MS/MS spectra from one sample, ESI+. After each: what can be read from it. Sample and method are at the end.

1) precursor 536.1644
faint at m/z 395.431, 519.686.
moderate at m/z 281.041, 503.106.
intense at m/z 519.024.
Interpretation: Reads as siloxane background ion. A better scan would help confirm this. Retention time: 28.8 min.

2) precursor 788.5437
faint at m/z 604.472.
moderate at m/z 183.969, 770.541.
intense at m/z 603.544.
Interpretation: Tentatively the lipid PS 36:2 (C42H78NO10P, [M+H]+). A better scan would help confirm this. Retention time: 28.9 min.

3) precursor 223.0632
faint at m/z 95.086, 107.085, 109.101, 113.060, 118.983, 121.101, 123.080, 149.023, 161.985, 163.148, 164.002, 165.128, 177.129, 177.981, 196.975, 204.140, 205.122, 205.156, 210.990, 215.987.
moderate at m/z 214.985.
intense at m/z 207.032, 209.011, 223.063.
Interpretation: Reads as siloxane background ion. Retention time: 28.9 min.

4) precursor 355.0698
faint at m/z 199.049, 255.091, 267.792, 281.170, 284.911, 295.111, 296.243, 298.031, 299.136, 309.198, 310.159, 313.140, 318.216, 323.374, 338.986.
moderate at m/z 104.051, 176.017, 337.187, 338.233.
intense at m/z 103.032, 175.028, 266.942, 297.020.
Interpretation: Reads as siloxane background ion. A better scan would help confirm this. Retention time: 29.0 min.

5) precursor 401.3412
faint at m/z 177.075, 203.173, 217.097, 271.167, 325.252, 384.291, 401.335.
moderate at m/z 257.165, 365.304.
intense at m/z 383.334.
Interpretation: The ion is C27H45O2+. A better scan would help confirm this. Retention time: 29.0 min.

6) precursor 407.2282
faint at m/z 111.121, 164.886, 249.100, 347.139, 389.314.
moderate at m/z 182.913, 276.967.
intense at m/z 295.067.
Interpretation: The ion is C20H39O4S2+. A better scan would help confirm this. Much of the strong signal is not assigned to this ion. Retention time: 29.1 min.

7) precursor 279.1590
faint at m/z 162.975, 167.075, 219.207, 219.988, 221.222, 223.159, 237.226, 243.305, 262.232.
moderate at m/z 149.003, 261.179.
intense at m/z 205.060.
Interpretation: Ion formula probably C16H23O4+. A better scan would help confirm this. Much of the strong signal is not assigned to this ion. Retention time: 29.1 min.

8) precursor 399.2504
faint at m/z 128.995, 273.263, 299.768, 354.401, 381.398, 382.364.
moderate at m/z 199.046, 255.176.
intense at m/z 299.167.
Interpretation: The ion is C18H40O7P+. A better scan would help confirm this. Much of the strong signal is not assigned to this ion. Retention time: 29.2 min.

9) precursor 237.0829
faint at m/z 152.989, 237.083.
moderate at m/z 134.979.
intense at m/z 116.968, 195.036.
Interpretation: Likely calcium adduct ion: CaC8H21O3S+. Retention time: 29.3 min.

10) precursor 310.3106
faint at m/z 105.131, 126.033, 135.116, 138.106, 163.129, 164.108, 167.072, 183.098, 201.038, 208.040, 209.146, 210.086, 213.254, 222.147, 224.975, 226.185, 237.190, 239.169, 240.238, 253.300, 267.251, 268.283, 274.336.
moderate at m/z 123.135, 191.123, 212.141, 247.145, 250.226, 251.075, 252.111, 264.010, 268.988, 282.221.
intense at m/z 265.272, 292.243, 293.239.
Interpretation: No formula scored well. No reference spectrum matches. Retention time: 29.6 min.

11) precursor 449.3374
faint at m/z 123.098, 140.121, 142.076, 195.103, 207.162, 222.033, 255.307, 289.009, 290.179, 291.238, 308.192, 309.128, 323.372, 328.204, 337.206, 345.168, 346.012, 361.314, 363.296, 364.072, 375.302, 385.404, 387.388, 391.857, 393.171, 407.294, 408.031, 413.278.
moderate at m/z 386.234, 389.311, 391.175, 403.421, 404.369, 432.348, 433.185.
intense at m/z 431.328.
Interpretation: Precursor loses H2O to 431.328. Assigned ions: 431.328 C26H43N2O3+, 375.302 C23H39N2O2+. Ion formula probably C26H45N2O4+. Much of the strong signal is not assigned to this ion. Retention time: 29.7 min.

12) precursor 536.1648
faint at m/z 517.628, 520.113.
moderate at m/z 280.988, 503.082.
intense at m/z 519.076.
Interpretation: Reads as siloxane background ion. A better scan would help confirm this. Retention time: 29.7 min.

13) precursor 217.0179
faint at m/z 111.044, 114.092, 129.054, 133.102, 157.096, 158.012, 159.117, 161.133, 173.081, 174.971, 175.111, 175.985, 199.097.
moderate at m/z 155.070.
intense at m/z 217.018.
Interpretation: By mass alone: 111.044 C6H7O2+. No formula scored well. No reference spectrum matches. Retention time: 29.7 min.

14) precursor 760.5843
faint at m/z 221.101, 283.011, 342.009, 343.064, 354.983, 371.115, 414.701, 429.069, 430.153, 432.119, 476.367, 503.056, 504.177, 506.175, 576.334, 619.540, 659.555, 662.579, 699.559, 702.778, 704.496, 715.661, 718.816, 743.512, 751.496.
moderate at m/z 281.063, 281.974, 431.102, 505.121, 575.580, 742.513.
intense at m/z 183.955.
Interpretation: Ion formula probably C42H83NO8P+. A better scan would help confirm this. Retention time: 29.8 min.

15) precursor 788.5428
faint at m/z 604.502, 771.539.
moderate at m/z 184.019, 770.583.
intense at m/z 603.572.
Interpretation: Ion formula probably C42H79NO10P+. Retention time: 29.9 min.

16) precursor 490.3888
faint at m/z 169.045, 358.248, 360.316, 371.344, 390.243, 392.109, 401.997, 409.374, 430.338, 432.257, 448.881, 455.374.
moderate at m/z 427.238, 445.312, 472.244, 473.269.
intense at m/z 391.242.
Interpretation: Ion formula probably C30H52NO4+. Much of the strong signal is not assigned to this ion. Retention time: 29.9 min.

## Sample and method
Organism: Mus musculus
Mass spectrometer: LTQ Orbitrap Velos Pro
Sample metadata: time: 1 days; method: lipidomics LC-MS/MS positive mode, LTQ Orbitrap Velos Pro; material: lung; treatment: mock inoculation (PBS)
Title: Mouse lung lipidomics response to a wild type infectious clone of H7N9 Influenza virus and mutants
Tags: omics, lipidomics, H7N9
MassIVE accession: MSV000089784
